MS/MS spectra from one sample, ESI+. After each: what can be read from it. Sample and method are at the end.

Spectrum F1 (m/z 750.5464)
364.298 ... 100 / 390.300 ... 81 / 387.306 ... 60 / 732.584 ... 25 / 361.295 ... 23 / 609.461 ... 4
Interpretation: Ion formula probably C43H77NO7P+. This scan alone may not settle the call. (p = 0.80). Retention time: 1232 s.
Assigned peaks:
387.306 C29H39+
364.298 C19H43NO3P+

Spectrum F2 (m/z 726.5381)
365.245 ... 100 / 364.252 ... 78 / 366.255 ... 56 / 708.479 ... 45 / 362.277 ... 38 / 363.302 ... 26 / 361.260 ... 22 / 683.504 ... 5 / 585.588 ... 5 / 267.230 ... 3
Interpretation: Ion formula probably C41H75NO7P+. The selected precursor is its M+2 isotope peak. Retention time: 1220 s.

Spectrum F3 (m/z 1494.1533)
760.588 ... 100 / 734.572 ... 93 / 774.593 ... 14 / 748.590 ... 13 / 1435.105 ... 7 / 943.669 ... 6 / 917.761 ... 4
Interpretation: Ion formula probably C80H164N2NaO16P2+. This ion alone may not settle the call. Much of the strong signal is not assigned to this ion. Retention time: 1229 s.

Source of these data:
Organism or sample type: Homo sapiens
Instrument: LTQ Orbitrap Velos
Sample metadata: time: 48 h; treatment: viral protein NSP2 plasmid; material: cells; strain: HEK293T
Title: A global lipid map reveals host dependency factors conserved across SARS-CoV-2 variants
